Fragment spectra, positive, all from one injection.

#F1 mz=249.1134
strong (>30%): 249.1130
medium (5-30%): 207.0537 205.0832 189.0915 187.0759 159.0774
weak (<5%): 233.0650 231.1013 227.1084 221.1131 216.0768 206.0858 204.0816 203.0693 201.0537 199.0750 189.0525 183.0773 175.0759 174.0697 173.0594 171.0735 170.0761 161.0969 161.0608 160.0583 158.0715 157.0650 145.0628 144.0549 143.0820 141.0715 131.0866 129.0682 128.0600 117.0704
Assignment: Ion formula C14H17O4+; adduct and structure open. This scan alone may not settle the call. RT 152 s.

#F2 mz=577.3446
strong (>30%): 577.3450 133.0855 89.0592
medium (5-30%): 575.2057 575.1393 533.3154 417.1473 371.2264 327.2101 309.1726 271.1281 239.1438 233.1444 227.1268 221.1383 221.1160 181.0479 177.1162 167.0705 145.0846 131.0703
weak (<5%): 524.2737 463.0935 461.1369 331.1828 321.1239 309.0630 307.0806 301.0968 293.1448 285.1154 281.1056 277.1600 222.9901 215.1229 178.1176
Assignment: Ion C25H53O14+, likely [M+H]+ of C25H52O14; structure open. This scan alone may not settle the call. Confidence 0.74. RT 158 s.
Peak formulas, by exact mass: 89.0592 C4H9O2+ | 131.0703 C6H11O3+ | 133.0855 C6H13O3+ | 167.0705 C9H11O3+ | 221.1160 C13H17O3+ | 221.1383 C10H21O5+ | 227.1268 C12H19O4+ | 371.2264 C16H35O9+ | 533.3154 C23H49O13+ | 577.3450 C25H53O14+ (precursor)

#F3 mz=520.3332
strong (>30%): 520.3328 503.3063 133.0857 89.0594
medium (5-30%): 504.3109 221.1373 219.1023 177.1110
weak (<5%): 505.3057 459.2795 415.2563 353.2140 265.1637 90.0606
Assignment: Likely undecaethylene glycol, OCCOCCOCCOCCOCCOCCOCCOCCOCCOCCOCCO (C22H46O12, [M+NH4]+). Class: Organooxygen compounds. Confidence 0.86. RT 157 s.
Peak formulas, by exact mass: 89.0594 C4H9O2+ from *CCOCCO | 133.0857 C6H13O3+ from *CCOCCOCCO | 177.1110 C8H17O4+ from *CCOCCOCCOCCO | 221.1373 C10H21O5+ from *CCOCCOCCOCCOCCO | 459.2795 C20H43O11+ from *OCCOCCOCCOCCOCCOCCOCCOCCOCCOCCO | 503.3063 C22H47O12+ | 520.3328 C22H50NO12+ (precursor)
Ranked candidates for C22H46O12 [M+NH4]+: undecaethylene glycol, OCCOCCOCCOCCOCCOCCOCCOCCOCCOCCOCCO, p=86% | something else, p=14%

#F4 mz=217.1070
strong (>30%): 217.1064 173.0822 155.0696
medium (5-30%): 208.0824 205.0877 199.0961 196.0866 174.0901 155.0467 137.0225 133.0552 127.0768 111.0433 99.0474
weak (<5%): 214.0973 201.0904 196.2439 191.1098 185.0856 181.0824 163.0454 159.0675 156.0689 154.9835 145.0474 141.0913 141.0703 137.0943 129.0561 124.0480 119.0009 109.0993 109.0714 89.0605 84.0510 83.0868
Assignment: Tentative composition C10H17O5+. RT 148 s.

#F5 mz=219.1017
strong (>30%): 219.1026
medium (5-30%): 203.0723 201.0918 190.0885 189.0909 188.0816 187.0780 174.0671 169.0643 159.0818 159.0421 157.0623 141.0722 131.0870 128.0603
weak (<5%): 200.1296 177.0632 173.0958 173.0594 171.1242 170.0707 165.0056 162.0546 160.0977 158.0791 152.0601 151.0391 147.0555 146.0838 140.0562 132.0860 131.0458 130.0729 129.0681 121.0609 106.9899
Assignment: Ion formula C13H15O3+; adduct and structure open. RT 153 s.

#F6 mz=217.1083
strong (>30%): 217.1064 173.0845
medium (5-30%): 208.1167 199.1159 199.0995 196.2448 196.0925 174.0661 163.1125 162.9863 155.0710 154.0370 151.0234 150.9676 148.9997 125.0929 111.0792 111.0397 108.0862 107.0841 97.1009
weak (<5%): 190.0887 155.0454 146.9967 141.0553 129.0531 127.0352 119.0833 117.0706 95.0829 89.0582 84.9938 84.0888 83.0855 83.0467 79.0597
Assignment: Small ions: 97.1009 C7H13+, 83.0855 C6H11+. RT 149 s.

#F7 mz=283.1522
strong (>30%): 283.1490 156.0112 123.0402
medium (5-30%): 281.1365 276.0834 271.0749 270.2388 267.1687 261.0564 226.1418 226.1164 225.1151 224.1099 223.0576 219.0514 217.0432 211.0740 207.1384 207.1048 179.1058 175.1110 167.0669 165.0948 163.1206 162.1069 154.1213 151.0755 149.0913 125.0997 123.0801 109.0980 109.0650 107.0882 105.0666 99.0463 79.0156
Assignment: Small ions: 151.0755 C9H11O2+, 149.0913 C5H13N2O3+, 123.0801 C8H11O+, 109.0650 C7H9O+. RT 159 s.

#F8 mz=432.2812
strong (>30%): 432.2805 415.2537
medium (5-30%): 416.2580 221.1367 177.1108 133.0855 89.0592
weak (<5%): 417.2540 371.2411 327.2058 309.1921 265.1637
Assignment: Tentatively Nonaethylene glycol, OCCOCCOCCOCCOCCOCCOCCOCCOCCO (C18H38O10, [M+NH4]+). This ion alone may not settle the call. Confidence 0.54. RT 142 s.
Peak formulas, by exact mass: 89.0592 C4H9O2+ | 133.0855 C6H13O3+ | 415.2537 C18H39O10+ | 432.2805 C18H42NO10+ (precursor)

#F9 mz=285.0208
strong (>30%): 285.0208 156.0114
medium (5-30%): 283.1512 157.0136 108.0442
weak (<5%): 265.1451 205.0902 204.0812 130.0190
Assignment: Tentatively Sulfachloropyridazine, Nc1ccc(S(=O)(=O)Nc2ccc(Cl)nn2)cc1 (C10H9ClN4O2S, [M+H]+). Class: Benzene and substituted derivatives. This scan alone may not settle the call. Confidence 0.54. RT 146 s.
Peak formulas, by exact mass: 108.0442 C6H6NO+ | 156.0114 C6H6NO2S+ | 285.0208 C10H10ClN4O2S+ (precursor)
Ranked candidates for C10H9ClN4O2S [M+H]+: Sulfachloropyridazine, Nc1ccc(S(=O)(=O)Nc2ccc(Cl)nn2)cc1, p=54% | Sulfaclozine, Nc1ccc(S(=O)(=O)Nc2cncc(Cl)n2)cc1, p=33% | sulfachlorpyrazine, Nc1ccc(S(=O)(=O)Nc2cnc(Cl)cn2)cc1, p=3% | something else, p=10%

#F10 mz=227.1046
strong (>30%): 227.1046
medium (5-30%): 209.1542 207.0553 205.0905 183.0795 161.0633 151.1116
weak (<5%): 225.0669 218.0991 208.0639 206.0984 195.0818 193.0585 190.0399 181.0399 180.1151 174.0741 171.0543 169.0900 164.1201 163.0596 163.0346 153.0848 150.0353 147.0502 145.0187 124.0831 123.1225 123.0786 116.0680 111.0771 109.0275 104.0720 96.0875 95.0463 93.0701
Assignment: Small ions: 151.1116 C10H15O+, 93.0701 C7H9+. RT 144 s.

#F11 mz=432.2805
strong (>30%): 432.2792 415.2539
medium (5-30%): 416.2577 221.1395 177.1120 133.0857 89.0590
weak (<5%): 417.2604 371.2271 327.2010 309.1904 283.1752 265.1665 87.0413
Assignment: Likely Nonaethylene glycol, OCCOCCOCCOCCOCCOCCOCCOCCOCCO (C18H38O10, [M+NH4]+). Class: Organooxygen compounds. Confidence 0.87. RT 145 s.
Peak formulas, by exact mass: 89.0590 C4H9O2+ from *CCOCCO | 133.0857 C6H13O3+ from *CCOCCOCCO | 177.1120 C8H17O4+ from *CCOCCOCCOCCO | 327.2010 C14H31O8+ from *OCCOCCOCCOCCOCCOCCOCCO | 415.2539 C18H39O10+ | 432.2792 C18H42NO10+ (precursor)
Ranked candidates for C18H38O10 [M+NH4]+: Nonaethylene glycol, OCCOCCOCCOCCOCCOCCOCCOCCOCCO, p=87% | something else, p=13%

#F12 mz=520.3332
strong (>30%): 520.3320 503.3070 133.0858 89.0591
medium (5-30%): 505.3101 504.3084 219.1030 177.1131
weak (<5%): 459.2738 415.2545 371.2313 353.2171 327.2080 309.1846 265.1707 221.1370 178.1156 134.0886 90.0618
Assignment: Likely undecaethylene glycol, OCCOCCOCCOCCOCCOCCOCCOCCOCCOCCOCCO (C22H46O12, [M+NH4]+). Confidence 0.86. RT 158 s.
Peak formulas, by exact mass: 89.0591 C4H9O2+ from *CCOCCO | 133.0858 C6H13O3+ from *CCOCCOCCO | 503.3070 C22H47O12+ | 520.3320 C22H50NO12+ (precursor)
Ranked candidates for C22H46O12 [M+NH4]+: undecaethylene glycol, OCCOCCOCCOCCOCCOCCOCCOCCOCCOCCOCCO, p=86% | something else, p=14%

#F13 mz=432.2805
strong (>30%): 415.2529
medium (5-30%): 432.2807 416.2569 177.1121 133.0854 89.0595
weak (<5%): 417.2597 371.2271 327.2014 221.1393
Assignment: Likely Nonaethylene glycol, OCCOCCOCCOCCOCCOCCOCCOCCOCCO (C18H38O10, [M+NH4]+). Class: Organooxygen compounds. Confidence 0.87. RT 143 s.
Peak formulas, by exact mass: 89.0595 C4H9O2+ from *CCOCCO | 133.0854 C6H13O3+ from *CCOCCOCCO | 177.1121 C8H17O4+ from *CCOCCOCCOCCO | 415.2529 C18H39O10+ | 432.2807 C18H42NO10+ (precursor)
Ranked candidates for C18H38O10 [M+NH4]+: Nonaethylene glycol, OCCOCCOCCOCCOCCOCCOCCOCCOCCO, p=87% | something else, p=13%

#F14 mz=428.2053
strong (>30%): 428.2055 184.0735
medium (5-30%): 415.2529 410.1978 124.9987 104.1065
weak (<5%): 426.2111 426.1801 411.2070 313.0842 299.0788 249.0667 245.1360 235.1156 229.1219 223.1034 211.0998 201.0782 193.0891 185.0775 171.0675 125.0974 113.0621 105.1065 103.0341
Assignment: A weak lead: LPC 9:1;O2, C17H34NO9P, [M+H]+. This scan alone may not settle the call. Confidence 0.69. RT 147 s.
Peak formulas, by exact mass: 104.1065 C5H14NO+ | 124.9987 C2H6O4P+ | 184.0735 C5H15NO4P+ | 428.2055 C17H35NO9P+ (precursor)

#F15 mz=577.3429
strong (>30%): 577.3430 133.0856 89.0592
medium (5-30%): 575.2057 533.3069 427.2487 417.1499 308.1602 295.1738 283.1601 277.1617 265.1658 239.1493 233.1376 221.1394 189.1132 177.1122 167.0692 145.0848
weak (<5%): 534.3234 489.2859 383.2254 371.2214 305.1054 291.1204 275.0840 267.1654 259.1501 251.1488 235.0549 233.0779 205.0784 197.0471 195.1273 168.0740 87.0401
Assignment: Ion C25H53O14+, likely [M+H]+ of C25H52O14; structure open. Confidence 0.78. RT 156 s.
Peak formulas, by exact mass: 89.0592 C4H9O2+ | 133.0856 C6H13O3+ | 145.0848 C7H13O3+ | 167.0692 C9H11O3+ | 177.1122 C8H17O4+ | 233.1376 C11H21O5+ | 239.1493 C10H23O6+ | 251.1488 C11H23O6+ | 295.1738 C13H27O7+ | 383.2254 C17H35O9+ | 577.3430 C25H53O14+ (precursor)

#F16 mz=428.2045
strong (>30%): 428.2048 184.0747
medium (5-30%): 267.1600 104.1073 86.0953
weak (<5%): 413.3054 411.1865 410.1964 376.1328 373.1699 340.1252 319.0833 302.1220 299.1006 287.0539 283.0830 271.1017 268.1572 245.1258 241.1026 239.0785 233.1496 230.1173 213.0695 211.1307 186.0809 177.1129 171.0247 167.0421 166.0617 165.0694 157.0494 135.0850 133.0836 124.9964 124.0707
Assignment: A weak lead: LPC 9:1;O2, C17H34NO9P, [M+H]+. Confidence 0.58. RT 148 s.
Peak formulas, by exact mass: 86.0953 C5H12N+ | 104.1073 C5H14NO+ | 157.0494 C7H9O4+ | 165.0694 C13H9+ | 166.0617 C5H13NO3P+ | 184.0747 C12H10NO+ | 213.0695 C17H9+ | 230.1173 C14H16NO2+ | 428.2048 C17H35NO9P+ (precursor)
